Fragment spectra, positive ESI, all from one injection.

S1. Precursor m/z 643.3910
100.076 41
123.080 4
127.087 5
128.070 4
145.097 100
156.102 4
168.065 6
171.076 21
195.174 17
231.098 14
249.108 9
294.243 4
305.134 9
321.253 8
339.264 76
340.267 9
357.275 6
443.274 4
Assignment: Small ions: 171.076 C7H11N2O3+, 145.097 C6H13N2O2+. No confident formula. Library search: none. Retention time: 416 s.

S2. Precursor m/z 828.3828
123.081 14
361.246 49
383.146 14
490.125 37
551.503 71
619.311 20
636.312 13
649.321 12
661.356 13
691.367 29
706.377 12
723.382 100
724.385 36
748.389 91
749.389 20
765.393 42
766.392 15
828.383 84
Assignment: Small ions: 123.081 C8H11O+. No confident formula. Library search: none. Retention time: 451 s.

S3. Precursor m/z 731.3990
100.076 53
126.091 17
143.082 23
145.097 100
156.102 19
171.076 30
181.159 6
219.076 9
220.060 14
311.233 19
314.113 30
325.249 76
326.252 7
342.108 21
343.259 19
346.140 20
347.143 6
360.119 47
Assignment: Small ions: 171.076 C7H11N2O3+, 156.102 C8H14NO2+, 145.097 C6H13N2O2+, 143.082 C6H11N2O2+. No confident formula. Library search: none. Retention time: 449 s.

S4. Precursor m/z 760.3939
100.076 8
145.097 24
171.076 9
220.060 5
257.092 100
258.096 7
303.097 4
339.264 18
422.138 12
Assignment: Small ions: 171.076 C7H11N2O3+, 145.097 C6H13N2O2+. No confident formula. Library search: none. Retention time: 466 s.

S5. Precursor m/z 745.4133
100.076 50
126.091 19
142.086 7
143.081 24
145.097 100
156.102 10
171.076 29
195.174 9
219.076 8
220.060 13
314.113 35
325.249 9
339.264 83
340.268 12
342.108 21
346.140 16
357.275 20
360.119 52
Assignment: Small ions: 171.076 C7H11N2O3+, 145.097 C6H13N2O2+, 143.081 C6H11N2O2+. No confident formula. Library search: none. Retention time: 461 s.

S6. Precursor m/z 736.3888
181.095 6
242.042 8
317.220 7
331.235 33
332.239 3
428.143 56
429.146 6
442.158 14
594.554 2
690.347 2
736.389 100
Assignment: Tentative composition C37H55N5NaO9+. Confidence 0.69. Retention time: 456 s.
Candidates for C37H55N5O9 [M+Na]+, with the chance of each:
- Amamistatins B, CCCCCCCC(OC(=O)C(CCCCNC=O)NC(=O)c1nc(-c2cc(OC)ccc2O)oc1C)C(C)(C)C(=O)NC1CCCCN=C1O: 16%
- something else: 84%
Assigned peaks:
- m/z 181.095 C7H14N2NaO2+
- m/z 242.042 C11H9NNaO4+
- m/z 736.389 C37H55N5NaO9+ (precursor)

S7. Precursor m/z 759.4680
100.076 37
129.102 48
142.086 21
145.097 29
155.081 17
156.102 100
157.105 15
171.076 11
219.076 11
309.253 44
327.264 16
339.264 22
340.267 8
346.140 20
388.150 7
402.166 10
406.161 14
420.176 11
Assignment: Small ions: 171.076 C7H11N2O3+, 156.102 C8H14NO2+, 145.097 C6H13N2O2+. No confident formula. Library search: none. Retention time: 457 s.

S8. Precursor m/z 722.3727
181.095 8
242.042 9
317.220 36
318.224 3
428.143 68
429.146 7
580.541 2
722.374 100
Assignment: [M+Na]+ of C36H53N5O9; a weak lead is CCCCCCCC(OC(=O)C(CCCCNC=O)NC(=O)c1nc(-c2ccccc2O)oc1C)C(C)(C)C(=O)NC1CCCCN(O)C1=O or something close to it. Class: Carboxylic acids and derivatives. This scan alone may not settle the call. Confidence 0.51. Retention time: 444 s.
Candidates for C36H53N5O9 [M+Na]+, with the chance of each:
- CCCCCCCC(OC(=O)C(CCCCNC=O)NC(=O)c1nc(-c2ccccc2O)oc1C)C(C)(C)C(=O)NC1CCCCN(O)C1=O: 33%
- something else: 67%
Assigned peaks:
- m/z 181.095 C7H14N2NaO2+
- m/z 242.042 C11H9NNaO4+
- m/z 722.374 C36H53N5NaO9+ (precursor)

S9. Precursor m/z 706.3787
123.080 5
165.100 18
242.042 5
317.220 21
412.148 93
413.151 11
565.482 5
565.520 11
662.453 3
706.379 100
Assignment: Tentative composition C36H53N5NaO8+. This scan alone may not settle the call. Confidence 0.74. Retention time: 443 s.
Assigned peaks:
- m/z 123.080 C8H11O+
- m/z 165.100 C7H14N2NaO+
- m/z 242.042 C11H9NNaO4+
- m/z 706.379 C36H53N5NaO8+ (precursor)

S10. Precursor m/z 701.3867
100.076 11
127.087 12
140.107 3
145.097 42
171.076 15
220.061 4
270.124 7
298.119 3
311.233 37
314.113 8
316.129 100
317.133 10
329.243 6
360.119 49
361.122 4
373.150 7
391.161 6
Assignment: Small ions: 171.076 C7H11N2O3+, 145.097 C6H13N2O2+. Formula candidates: C38H52F3N4O5+, score 0.22. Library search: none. Retention time: 435 s.

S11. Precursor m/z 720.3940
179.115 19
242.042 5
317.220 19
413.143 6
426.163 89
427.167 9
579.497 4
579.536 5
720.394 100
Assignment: Formula candidates: C36H59NNaO12+, score 0.09. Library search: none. Retention time: 452 s.

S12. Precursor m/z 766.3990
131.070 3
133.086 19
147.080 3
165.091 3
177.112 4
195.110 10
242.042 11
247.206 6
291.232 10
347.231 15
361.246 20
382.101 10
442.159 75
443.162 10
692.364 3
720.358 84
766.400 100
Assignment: Likely formula C38H57N5O10 ([M+Na]+, ion C38H57N5NaO10+). Another ion of the same compound would help confirm this. Confidence 0.74. Retention time: 460 s.
Assigned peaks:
- m/z 165.091 C10H13O2+
- m/z 195.110 C8H16N2NaO2+
- m/z 242.042 C11H9NNaO4+
- m/z 247.206 C17H27O+
- m/z 291.232 C19H31O2+
- m/z 720.358 C36H51N5NaO9+ (C2H6O lost)
- m/z 766.400 C38H57N5NaO10+ (precursor)

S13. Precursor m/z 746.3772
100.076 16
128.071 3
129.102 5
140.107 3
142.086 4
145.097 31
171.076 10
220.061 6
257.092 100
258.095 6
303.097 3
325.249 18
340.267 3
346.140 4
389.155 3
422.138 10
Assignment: Small ions: 171.076 C7H11N2O3+, 145.097 C6H13N2O2+. No confident formula. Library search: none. Retention time: 455 s.

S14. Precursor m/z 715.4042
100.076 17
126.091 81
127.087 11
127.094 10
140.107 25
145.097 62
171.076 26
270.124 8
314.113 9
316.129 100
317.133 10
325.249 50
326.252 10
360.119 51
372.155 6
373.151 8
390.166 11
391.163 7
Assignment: Small ions: 171.076 C7H11N2O3+, 145.097 C6H13N2O2+. No confident formula. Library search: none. Retention time: 449 s.

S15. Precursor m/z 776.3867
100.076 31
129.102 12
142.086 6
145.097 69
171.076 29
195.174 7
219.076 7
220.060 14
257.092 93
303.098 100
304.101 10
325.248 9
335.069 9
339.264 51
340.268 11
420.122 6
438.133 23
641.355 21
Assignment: Small ions: 171.076 C7H11N2O3+, 145.097 C6H13N2O2+. No confident formula. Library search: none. Retention time: 450 s.

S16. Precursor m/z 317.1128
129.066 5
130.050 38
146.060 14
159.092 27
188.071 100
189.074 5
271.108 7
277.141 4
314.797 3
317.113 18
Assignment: Tentatively O=C(O)CCC(NC(Cc1c[nH]c2ccccc12)C(=O)O)C(=O)O (C16H18N2O6, [M+H-H2O]+). Class: Carboxylic acids and derivatives. Confidence 0.52. Retention time: 125 s.
Candidates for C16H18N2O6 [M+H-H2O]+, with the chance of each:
- O=C(O)CCC(NC(Cc1c[nH]c2ccccc12)C(=O)O)C(=O)O: 52%
- O=C(CCC(O)C(=O)O)NC(Cc1c[nH]c2ccccc12)C(=O)O: 9%
- something else: 39%
Assigned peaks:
- m/z 129.066 C5H9N2O2+ (C11H8O3 lost)
- m/z 130.050 C5H8NO3+ (C11H9NO2 lost)
- m/z 146.060 C9H8NO+ (C7H9NO4 lost)
- m/z 159.092 C10H11N2+ (C6H6O5 lost)
- m/z 188.071 C11H10NO2+ (C5H7NO3 lost)
- m/z 271.108 C15H15N2O3+ (CH2O2 lost)
- m/z 317.113 C16H17N2O5+ (precursor)

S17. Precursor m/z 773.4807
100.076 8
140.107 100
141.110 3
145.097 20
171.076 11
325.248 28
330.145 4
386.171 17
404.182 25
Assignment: Small ions: 171.076 C7H11N2O3+, 145.097 C6H13N2O2+. No confident formula. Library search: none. Retention time: 458 s.

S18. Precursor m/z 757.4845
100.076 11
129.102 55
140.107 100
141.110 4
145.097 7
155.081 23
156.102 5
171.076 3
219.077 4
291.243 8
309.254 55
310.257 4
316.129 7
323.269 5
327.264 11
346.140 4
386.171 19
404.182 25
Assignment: Small ions: 156.102 C8H14NO2+, 145.097 C6H13N2O2+. Formula candidates: C39H69N2O12+, score 0.14. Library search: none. Retention time: 465 s.

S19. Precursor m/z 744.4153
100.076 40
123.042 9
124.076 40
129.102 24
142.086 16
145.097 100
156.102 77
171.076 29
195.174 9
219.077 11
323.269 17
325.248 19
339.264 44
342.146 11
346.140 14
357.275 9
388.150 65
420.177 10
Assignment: [M+H]+ of C38H57N5O10; a weak lead is Nocobactin NA 10152B, CCCCCCCCCC(OC(=O)C(CCCCN(O)C(C)=O)NC(=O)c1nc(-c2ccccc2O)oc1C)C(C)C(=O)NC1CCCCN(O)C1=O or something close to it. Class: Carboxylic acids and derivatives. Confidence 0.51. Retention time: 449 s.
Candidates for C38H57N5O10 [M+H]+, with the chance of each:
- Nocobactin NA 10152B, CCCCCCCCCC(OC(=O)C(CCCCN(O)C(C)=O)NC(=O)c1nc(-c2ccccc2O)oc1C)C(C)C(=O)NC1CCCCN(O)C1=O: 36%
- something else: 64%
Assigned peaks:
- m/z 100.076 C5H10NO+
- m/z 124.076 C7H10NO+
- m/z 129.102 C6H13N2O+
- m/z 142.086 C7H12NO2+
- m/z 145.097 C6H13N2O2+
- m/z 156.102 C8H14NO2+
- m/z 171.076 C7H11N2O3+
- m/z 195.174 C13H23O+
- m/z 219.077 C11H11N2O3+
- m/z 323.269 C19H35N2O2+
- m/z 325.248 C18H33N2O3+
- m/z 339.264 C19H35N2O3+
- m/z 342.146 C18H20N3O4+
- m/z 346.140 C17H20N3O5+
- m/z 357.275 C19H37N2O4+
- m/z 388.150 C19H22N3O6+
- m/z 420.177 C20H26N3O7+

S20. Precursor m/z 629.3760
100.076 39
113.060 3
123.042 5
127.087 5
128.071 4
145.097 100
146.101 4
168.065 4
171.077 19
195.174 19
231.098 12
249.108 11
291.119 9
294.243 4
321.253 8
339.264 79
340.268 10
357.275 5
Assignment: Small ions: 171.077 C7H11N2O3+, 145.097 C6H13N2O2+. No confident formula. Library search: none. Retention time: 400 s.

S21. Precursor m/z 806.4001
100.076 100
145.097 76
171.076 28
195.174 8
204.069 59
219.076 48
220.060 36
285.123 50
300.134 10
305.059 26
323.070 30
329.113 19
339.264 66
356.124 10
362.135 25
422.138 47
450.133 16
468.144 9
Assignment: Small ions: 171.076 C7H11N2O3+, 145.097 C6H13N2O2+. No confident formula. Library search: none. Retention time: 451 s.

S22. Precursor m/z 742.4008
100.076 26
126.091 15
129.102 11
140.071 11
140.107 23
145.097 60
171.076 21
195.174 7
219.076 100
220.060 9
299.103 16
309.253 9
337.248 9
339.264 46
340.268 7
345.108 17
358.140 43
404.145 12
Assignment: Small ions: 171.076 C7H11N2O3+, 145.097 C6H13N2O2+. No confident formula. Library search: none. Retention time: 456 s.

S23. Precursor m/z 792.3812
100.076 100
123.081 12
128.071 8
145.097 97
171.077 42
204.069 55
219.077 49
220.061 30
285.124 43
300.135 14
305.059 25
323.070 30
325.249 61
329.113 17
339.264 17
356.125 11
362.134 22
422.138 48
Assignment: Small ions: 171.077 C7H11N2O3+, 145.097 C6H13N2O2+, 123.081 C8H11O+. No confident formula. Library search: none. Retention time: 439 s.

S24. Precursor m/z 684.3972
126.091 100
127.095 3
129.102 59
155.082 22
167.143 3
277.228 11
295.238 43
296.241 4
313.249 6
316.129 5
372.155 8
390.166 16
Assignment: Likely formula C36H53N5O8 ([M+H]+, ion C36H54N5O8+). This scan alone may not settle the call. Confidence 0.73. Retention time: 443 s.
Assigned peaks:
- m/z 126.091 C7H12NO+
- m/z 129.102 C6H13N2O+
- m/z 155.082 C7H11N2O2+
- m/z 277.228 C17H29N2O+
- m/z 295.238 C17H31N2O2+
- m/z 313.249 C17H33N2O3+
- m/z 316.129 C16H18N3O4+
- m/z 372.155 C19H22N3O5+
- m/z 390.166 C19H24N3O6+

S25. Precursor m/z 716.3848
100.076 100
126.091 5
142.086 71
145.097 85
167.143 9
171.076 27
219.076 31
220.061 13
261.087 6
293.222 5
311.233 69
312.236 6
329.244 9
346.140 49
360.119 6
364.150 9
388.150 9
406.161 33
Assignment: [M+H]+ of C36H53N5O10; a weak lead is Nocobactin NA 10152A, CCCCCCCC(OC(=O)C(CCCCN(O)C(C)=O)NC(=O)c1nc(-c2ccccc2O)oc1C)C(C)C(=O)NC1CCCCN(O)C1=O or something close to it. Confidence 0.51. Retention time: 438 s.
Candidates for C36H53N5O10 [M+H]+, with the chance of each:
- Nocobactin NA 10152A, CCCCCCCC(OC(=O)C(CCCCN(O)C(C)=O)NC(=O)c1nc(-c2ccccc2O)oc1C)C(C)C(=O)NC1CCCCN(O)C1=O: 36%
- something else: 64%
Assigned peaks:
- m/z 100.076 C5H10NO+
- m/z 126.091 C7H12NO+
- m/z 142.086 C7H12NO2+
- m/z 145.097 C6H13N2O2+
- m/z 167.143 C11H19O+
- m/z 171.076 C7H11N2O3+
- m/z 219.076 C11H11N2O3+
- m/z 261.087 C13H13N2O4+
- m/z 293.222 C17H29N2O2+
- m/z 311.233 C17H31N2O3+
- m/z 329.244 C17H33N2O4+
- m/z 346.140 C17H20N3O5+
- m/z 360.119 C17H18N3O6+
- m/z 364.150 C17H22N3O6+
- m/z 388.150 C19H22N3O6+
- m/z 406.161 C19H24N3O7+

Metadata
Species: Streptomyces sp.
Mass spectrometer: Q Exactive
Study design: Culture extracts of about 100 Streptomyces strains grown on ISP-2 agar medium were profiled by untargeted LC-MS/MS to expand public MS/MS data on actinomycete natural products. The design is a survey of many strains, with no treatment comparison.
Medium: ISP-2 agar
Material: culture extract
Method: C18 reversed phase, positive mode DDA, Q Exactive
Time: 14 days
Extract: methanol
Study: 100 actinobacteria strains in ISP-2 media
